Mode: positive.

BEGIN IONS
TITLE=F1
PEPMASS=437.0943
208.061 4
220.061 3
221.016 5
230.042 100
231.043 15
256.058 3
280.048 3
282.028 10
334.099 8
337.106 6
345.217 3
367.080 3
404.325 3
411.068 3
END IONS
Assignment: Tentative composition C20H18N2NaO8+. This scan alone may not settle the call. Confidence 0.55. Eluted at 1.5 min.
Peaks: 208.061: C10H10NO4+; 221.016: C7H6N2NaO5+; 230.042: C10H9NNaO4+

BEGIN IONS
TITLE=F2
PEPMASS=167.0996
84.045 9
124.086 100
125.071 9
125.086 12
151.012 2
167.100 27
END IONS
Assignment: Ion C8H12N3O+, likely [M+H]+ of C8H11N3O; structure open. Likely class: Organonitrogen compounds. The selected precursor is its M+1 isotope peak. Confidence 0.87. Eluted at 9.1 min.

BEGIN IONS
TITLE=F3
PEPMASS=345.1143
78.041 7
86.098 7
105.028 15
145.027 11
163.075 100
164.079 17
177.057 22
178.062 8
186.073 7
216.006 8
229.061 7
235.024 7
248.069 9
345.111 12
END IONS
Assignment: Tentative composition C14H21N2O6S+. This scan alone may not settle the call. Confidence 0.50. Eluted at 1.3 min.
Peaks: 105.028: C2H5N2O3+; 145.027: C9H5O2+; 163.075: C10H11O2+ loss of C4H10N2O4S; 177.057: C7H13O3S+ loss of C7H8N2O3; 229.061: C12H9N2O3+ loss of C2H12O3S; 345.111: precursor

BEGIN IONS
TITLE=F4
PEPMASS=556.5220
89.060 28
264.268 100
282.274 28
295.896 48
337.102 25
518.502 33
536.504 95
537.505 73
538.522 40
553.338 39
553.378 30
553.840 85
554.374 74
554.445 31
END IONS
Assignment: Small ions: 89.060 C4H9O2+. Often a marker: 89.060 (polyethylene glycol unit); isomers are possible. Eluted at 9.4 min.

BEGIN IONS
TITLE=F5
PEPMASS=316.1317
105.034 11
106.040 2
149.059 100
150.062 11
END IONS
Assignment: Formula candidates: C14H23NO5P+ (71% of fragment height). The first would be C14H22NO5P as [M+H]+. If C14H23NO5P+: peaks explained: 149.059 C9H9O2+, 105.034 C7H5O+. Eluted at 2.9 min.

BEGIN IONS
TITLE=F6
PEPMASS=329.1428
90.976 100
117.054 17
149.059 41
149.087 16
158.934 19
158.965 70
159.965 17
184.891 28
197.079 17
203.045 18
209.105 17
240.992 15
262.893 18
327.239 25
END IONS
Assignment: Small ions: 117.054 C5H9O3+. Eluted at 9.1 min.

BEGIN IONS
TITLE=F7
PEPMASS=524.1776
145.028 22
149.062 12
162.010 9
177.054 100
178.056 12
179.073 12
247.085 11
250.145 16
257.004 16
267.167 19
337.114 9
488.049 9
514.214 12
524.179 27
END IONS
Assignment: Tentative composition C24H31N2O9S+. The selected precursor is its M+1 isotope peak. Confidence 0.63. Eluted at 2.9 min.

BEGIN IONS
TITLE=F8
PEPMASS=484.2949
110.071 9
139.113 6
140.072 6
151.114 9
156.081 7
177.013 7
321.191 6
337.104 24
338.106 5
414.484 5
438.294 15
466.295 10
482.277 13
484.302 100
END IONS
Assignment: Small ions: 156.081 C11H10N+, 140.072 C7H10NO2+, 139.113 C9H15O+. Eluted at 3.3 min.

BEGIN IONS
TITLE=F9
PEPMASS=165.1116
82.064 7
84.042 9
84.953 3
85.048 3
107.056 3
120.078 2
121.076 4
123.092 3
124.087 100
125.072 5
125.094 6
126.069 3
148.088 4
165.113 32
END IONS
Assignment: Tentative composition C8H13N4+. Confidence 0.89. Eluted at 10.5 min.
Peaks: 82.064: C5H8N+ loss of C3H5N3; 124.087: C6H10N3+ loss of C2H3N; 165.113: precursor

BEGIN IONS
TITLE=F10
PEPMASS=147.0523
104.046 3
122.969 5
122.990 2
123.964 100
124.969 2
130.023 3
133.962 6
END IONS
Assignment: Reads as inorganic or metal-containing ion. Confidence 0.80. Eluted at 10.3 min.

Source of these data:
Source: Homo sapiens
Mass spectrometer: impact
Preparation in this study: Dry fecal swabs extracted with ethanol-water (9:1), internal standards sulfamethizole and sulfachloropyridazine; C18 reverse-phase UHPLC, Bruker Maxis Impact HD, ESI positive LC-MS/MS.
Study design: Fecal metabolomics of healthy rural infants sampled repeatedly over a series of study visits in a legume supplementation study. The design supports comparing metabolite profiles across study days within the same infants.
This injection: method: C18 reverse phase, ESI positive, Maxis Impact HD; clinical group: healthy; material: feces; time: day 18; extract: ethanol-water (9:1)
Title: Malawi Legume Study
Tags: Stool, metabolomics
